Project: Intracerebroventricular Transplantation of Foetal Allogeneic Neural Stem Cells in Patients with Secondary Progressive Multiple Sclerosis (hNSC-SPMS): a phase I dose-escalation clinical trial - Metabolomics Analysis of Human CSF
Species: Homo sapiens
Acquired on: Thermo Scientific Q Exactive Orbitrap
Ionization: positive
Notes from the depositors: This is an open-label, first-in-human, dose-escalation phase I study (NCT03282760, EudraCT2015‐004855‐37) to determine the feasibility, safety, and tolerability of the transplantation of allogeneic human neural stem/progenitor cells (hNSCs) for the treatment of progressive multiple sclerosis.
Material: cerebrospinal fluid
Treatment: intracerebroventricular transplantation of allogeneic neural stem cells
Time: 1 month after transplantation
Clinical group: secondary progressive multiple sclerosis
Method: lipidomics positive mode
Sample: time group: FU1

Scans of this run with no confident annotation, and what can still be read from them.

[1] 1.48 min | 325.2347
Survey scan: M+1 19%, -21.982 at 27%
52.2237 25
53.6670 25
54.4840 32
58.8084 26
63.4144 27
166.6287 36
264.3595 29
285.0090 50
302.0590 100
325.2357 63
Tentative composition C17H34NaO4+. Another ion of the same compound would help confirm this. Much of the strong signal is not assigned to this ion.

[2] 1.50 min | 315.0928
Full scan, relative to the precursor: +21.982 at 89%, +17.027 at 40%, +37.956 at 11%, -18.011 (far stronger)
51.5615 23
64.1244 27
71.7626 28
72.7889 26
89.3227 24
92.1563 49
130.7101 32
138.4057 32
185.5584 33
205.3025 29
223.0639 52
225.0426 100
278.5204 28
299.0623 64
Likely siloxane background ion. (p = 0.95)

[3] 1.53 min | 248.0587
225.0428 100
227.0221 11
Likely siloxane background ion. (p = 0.95)

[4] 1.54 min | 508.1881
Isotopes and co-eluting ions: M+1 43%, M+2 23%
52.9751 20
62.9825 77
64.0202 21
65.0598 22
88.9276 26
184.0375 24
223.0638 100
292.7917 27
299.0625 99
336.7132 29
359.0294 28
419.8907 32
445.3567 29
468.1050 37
Likely siloxane background ion. A better scan would help confirm this. (p = 0.93)

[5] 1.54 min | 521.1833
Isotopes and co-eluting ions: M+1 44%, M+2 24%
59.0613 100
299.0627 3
Tentative formulas, best first: C25H30N4NaO5S+ (100% of fragment height). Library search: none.

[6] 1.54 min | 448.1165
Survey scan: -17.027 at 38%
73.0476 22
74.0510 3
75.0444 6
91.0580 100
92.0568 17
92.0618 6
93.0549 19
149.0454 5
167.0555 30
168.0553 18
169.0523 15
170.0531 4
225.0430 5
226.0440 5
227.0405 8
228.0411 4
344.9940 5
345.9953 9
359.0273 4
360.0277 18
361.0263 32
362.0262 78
Likely metal adduct ion. (p = 0.54)

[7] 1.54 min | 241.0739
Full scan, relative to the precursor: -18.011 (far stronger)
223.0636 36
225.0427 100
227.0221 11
Likely siloxane background ion. (p = 0.95)

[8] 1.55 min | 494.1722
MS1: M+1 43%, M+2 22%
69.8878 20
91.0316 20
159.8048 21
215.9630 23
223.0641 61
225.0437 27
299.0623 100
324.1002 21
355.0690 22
Likely siloxane background ion. A better scan would help confirm this. (p = 0.93)
